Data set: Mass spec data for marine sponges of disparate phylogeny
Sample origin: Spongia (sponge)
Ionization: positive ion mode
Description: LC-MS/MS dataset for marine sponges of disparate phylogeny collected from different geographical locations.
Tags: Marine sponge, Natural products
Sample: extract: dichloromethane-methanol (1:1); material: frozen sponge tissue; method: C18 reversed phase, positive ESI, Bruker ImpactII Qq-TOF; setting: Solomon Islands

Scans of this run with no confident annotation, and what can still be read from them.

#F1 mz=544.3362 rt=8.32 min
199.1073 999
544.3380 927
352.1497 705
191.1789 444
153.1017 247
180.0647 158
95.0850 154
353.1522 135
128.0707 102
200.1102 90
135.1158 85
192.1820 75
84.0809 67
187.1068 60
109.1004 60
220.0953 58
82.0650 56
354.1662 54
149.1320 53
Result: Fragments with one fitting formula: 149.1320 C11H17+, 95.0850 C7H11+, 84.0809 C5H10N+, 82.0650 C5H8N+. Formula: undetermined. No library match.

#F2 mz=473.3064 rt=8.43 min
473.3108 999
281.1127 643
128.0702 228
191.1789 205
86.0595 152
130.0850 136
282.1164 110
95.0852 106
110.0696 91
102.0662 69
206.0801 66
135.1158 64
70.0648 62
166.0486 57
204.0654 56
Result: Fragments with one fitting formula: 95.0852 C7H11+, 86.0595 C4H8NO+, 70.0648 C4H8N+. Formula: undetermined. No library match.

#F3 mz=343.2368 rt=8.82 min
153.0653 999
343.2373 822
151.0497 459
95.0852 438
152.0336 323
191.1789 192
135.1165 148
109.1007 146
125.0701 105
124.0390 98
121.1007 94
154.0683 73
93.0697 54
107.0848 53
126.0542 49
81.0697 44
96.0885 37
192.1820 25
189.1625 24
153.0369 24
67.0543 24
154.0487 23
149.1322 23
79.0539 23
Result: Ion C21H31N2O2+, likely [M+H]+ of C21H30N2O2; structure open. Estimated probability 0.74.
Structure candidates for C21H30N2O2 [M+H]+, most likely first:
  C=C1CCCC2C1(C)CCC(C)C2(C)CC1=C(N)C(=O)C=C(N)C1=O: 46%
  something else: 54%
Peak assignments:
  81.0697 = C6H9+
  93.0697 = C7H9+
  95.0852 = C7H11+
  107.0848 = C8H11+
  109.1007 = C8H13+
  121.1007 = C9H13+
  124.0390 = C6H6NO2+
  125.0701 = C6H9N2O+
  126.0542 = C6H8NO2+
  135.1165 = C10H15+
  151.0497 = C7H7N2O2+
  153.0653 = C7H9N2O2+
  191.1789 = C14H23+
  343.2373 = precursor

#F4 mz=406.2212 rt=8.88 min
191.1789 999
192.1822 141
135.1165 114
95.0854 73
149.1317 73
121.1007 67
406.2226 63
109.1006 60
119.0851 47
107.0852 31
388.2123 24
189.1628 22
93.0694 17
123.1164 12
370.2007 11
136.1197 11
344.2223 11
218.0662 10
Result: Tentative composition C22H32NO6+. Estimated probability 0.51.
Peak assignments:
  95.0854 = C7H11+
  109.1006 = C8H13+
  119.0851 = C9H11+
  121.1007 = C9H13+
  135.1165 = C10H15+
  149.1317 = C11H17+
  191.1789 = C14H23+
  406.2226 = precursor

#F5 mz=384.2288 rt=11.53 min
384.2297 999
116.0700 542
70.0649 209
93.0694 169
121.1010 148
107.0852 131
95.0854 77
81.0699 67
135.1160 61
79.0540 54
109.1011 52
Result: Fragments with one fitting formula: 121.1010 C9H13+, 116.0700 C5H10NO2+, 109.1011 C8H13+, 107.0852 C8H11+, 95.0854 C7H11+, 93.0694 C7H9+, 81.0699 C6H9+, 79.0540 C6H7+, 70.0649 C4H8N+. Often a marker: 70.0649 (proline immonium); isomers are possible. Candidate ion formulas, none certain: C22H30N3O3+, score 0.49. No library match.

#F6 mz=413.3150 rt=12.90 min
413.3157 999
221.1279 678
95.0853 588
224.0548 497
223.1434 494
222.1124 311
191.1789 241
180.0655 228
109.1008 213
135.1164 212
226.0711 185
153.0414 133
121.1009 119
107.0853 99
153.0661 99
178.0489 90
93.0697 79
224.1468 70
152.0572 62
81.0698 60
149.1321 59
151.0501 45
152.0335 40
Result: Tentatively C=C1CCCC2C1(C)CCC(C)C2(C)CC1=C(O)C(N)=CC(=NCC(C)CC)C1=O or a related isomer (C26H40N2O2, [M+H]+). Estimated probability 0.50.
Structure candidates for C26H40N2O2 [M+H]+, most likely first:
  C=C1CCCC2C1(C)CCC(C)C2(C)CC1=C(O)C(N)=CC(=NCC(C)CC)C1=O: 18%
  C=C1CCCC2C1(C)CCC(C)C2(C)CC1=C(O)C(N)=CC(=NCCC(C)C)C1=O: 17%
  something else: 65%
Peak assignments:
  81.0698 = C6H9+
  93.0697 = C7H9+
  95.0853 = C7H11+
  107.0853 = C8H11+
  109.1008 = C8H13+
  121.1009 = C9H13+
  135.1164 = C10H15+
  149.1321 = C11H17+
  151.0501 = C7H7N2O2+
  153.0661 = C7H9N2O2+
  191.1789 = C14H23+
  221.1279 = C12H17N2O2+
  223.1434 = C12H19N2O2+
  413.3157 = precursor

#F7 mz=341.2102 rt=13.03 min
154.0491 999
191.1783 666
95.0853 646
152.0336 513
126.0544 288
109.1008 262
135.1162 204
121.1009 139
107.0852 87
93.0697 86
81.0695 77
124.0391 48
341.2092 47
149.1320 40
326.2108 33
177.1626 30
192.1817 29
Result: Tentative composition C22H29O3+. Estimated probability 0.53.
Peak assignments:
  81.0695 = C6H9+
  93.0697 = C7H9+
  95.0853 = C7H11+
  107.0852 = C8H11+
  109.1008 = C8H13+
  121.1009 = C9H13+
  135.1162 = C10H15+
  191.1783 = C14H23+
  341.2092 = precursor

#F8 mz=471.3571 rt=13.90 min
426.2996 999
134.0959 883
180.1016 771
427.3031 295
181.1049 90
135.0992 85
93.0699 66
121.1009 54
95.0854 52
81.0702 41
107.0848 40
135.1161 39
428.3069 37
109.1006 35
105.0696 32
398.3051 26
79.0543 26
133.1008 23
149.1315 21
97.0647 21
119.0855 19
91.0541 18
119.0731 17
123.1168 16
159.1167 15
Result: Tentative composition C29H47N2O3+. Estimated probability 0.75.
Peak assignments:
  81.0702 = C6H9+
  93.0699 = C7H9+
  95.0854 = C7H11+
  121.1009 = C9H13+
  134.0959 = C9H12N+
  180.1016 = C10H14NO2+
  426.2996 = C27H40NO3+ loss of C2H7N

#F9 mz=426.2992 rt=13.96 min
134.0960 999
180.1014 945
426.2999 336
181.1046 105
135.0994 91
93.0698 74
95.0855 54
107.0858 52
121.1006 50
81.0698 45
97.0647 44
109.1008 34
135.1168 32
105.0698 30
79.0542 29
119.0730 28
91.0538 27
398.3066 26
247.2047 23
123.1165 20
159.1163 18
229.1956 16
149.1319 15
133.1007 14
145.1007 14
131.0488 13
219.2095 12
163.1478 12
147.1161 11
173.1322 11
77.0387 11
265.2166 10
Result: Ion C27H40NO3+, likely [M+H]+ of C27H39NO3; structure open. Estimated probability 0.90.
Structure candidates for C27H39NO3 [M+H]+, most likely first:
  Spongidepsin, C#CCCCC1CC(C)CCC(C)CC(C)C(=O)N(C)C(Cc2ccccc2)C(=O)O1: 44%
  something else: 56%
Peak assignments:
  81.0698 = C6H9+
  93.0698 = C7H9+
  95.0855 = C7H11+
  97.0647 = C6H9O+
  107.0858 = C8H11+
  121.1006 = C9H13+
  134.0960 = C9H12N+
  180.1014 = C10H14NO2+
  426.2999 = precursor

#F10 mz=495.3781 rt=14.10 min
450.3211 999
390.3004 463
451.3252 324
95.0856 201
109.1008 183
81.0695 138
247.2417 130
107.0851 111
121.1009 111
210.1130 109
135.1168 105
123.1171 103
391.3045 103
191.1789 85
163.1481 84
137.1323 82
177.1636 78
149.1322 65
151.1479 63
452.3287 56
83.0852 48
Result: Tentative composition C28H51N2O5+. Estimated probability 0.51.
Peak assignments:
  81.0695 = C6H9+
  83.0852 = C6H11+
  95.0856 = C7H11+
  107.0851 = C8H11+
  109.1008 = C8H13+
  121.1009 = C9H13+
  123.1171 = C9H15+
  135.1168 = C10H15+
  137.1323 = C10H17+
  149.1322 = C11H17+
  151.1479 = C11H19+
  163.1481 = C12H19+
  177.1636 = C13H21+
  191.1789 = C14H23+
  210.1130 = C11H16NO3+
  247.2417 = C18H31+
  390.3004 = C24H40NO3+
  450.3211 = C26H44NO5+ loss of C2H7N

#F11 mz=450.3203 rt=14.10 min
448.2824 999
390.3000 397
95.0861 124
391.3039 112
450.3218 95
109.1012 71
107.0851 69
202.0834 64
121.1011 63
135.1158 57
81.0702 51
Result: Tentative composition C26H44NO5+. Much of the strong signal is not assigned to this ion.

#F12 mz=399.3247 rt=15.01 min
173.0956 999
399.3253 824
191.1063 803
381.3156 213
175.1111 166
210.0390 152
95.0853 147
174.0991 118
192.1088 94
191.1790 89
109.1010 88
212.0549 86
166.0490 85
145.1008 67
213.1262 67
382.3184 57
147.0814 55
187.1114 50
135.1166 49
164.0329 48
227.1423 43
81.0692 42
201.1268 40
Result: Ion C27H43O2+, likely [M+H]+ of C27H42O2; structure open. Likely class: Steroids and steroid derivatives. Estimated probability 0.88.
Structure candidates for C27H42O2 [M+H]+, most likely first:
  CC(C)CCCC(C)C1CCC2C3=C(CCC21C)C1(C)CCC(O)CC1=CC3=O: 44%
  CC1=C(C=CC2=CCCC3(C)C2CCC3C(C)CCCC(C)C)CC(O)CC1=O: 6%
  something else: 50%
Peak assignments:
  81.0692 = C6H9+
  95.0853 = C7H11+
  109.1010 = C8H13+
  135.1166 = C10H15+
  145.1008 = C11H13+
  147.0814 = C10H11O+
  173.0956 = C12H13O+
  175.1111 = C12H15O+
  187.1114 = C13H15O+
  191.1063 = C12H15O2+
  191.1790 = C14H23+
  213.1262 = C15H17O+
  227.1423 = C16H19O+
  381.3156 = C27H41O+ loss of H2O
  399.3253 = precursor

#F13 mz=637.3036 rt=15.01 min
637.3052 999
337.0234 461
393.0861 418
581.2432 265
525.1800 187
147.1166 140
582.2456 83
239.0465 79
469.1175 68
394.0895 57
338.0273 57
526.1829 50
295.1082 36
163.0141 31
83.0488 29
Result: Tentative composition C33H51O8P2+. Estimated probability 0.58.
Structure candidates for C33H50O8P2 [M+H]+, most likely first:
  CC(C)(C)c1ccc(OP2(=O)OCC3(CO2)COP(=O)(Oc2ccc(C(C)(C)C)cc2C(C)(C)C)OC3)c(C(C)(C)C)c1: 47%
  something else: 53%
Peak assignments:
  83.0488 = C5H7O+
  147.1166 = C11H15+
  163.0141 = C5H8O4P+
  239.0465 = C11H12O4P+
  393.0861 = C15H23O8P2+
  469.1175 = C21H27O8P2+
  525.1800 = C25H35O8P2+
  581.2432 = C29H43O8P2+ loss of C4H8
  637.3052 = precursor

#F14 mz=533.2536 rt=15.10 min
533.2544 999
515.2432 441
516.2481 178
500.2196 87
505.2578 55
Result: Ion C33H33N4O3+, likely [M+H]+ of C33H32N4O3; structure open. Likely class: Tetrapyrroles and derivatives. This scan alone may not settle the call. Estimated probability 0.73.
Peak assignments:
  505.2578 = C32H33N4O2+ loss of CO
  515.2432 = C33H31N4O2+ loss of H2O
  533.2544 = precursor

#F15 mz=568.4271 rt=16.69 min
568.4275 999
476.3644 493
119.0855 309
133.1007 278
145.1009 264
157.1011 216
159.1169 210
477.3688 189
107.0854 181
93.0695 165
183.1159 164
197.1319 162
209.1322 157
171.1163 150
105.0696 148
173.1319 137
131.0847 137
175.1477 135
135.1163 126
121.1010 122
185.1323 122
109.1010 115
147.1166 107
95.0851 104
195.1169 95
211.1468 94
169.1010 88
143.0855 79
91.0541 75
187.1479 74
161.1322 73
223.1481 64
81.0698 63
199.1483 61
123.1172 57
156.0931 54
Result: Fragments with one fitting formula: 169.1010 C13H13+, 161.1322 C12H17+, 159.1169 C12H15+, 157.1011 C12H13+, 147.1166 C11H15+, 145.1009 C11H13+, 143.0855 C11H11+, 135.1163 C10H15+, 133.1007 C10H13+, 123.1172 C9H15+, 121.1010 C9H13+, 119.0855 C9H11+, 109.1010 C8H13+, 107.0854 C8H11+, 105.0696 C8H9+, 95.0851 C7H11+, 93.0695 C7H9+, 91.0541 C7H7+, 81.0698 C6H9+. Often a marker: 91.0541 (benzyl or tropylium); isomers are possible. Candidate ion formulas, none certain: C36H59NO2P+, score 0.09. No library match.

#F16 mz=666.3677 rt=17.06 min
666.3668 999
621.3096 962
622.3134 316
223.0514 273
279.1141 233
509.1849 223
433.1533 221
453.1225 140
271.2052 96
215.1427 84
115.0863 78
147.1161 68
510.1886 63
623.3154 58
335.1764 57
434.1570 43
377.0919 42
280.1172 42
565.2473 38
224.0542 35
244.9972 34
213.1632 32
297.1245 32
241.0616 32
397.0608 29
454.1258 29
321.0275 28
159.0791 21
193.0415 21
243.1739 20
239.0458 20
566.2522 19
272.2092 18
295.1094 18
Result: Neutral losses: C2H7N to 621.3096. Fragments with one fitting formula: 115.0863 C5H11N2O+. Formula: undetermined. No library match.
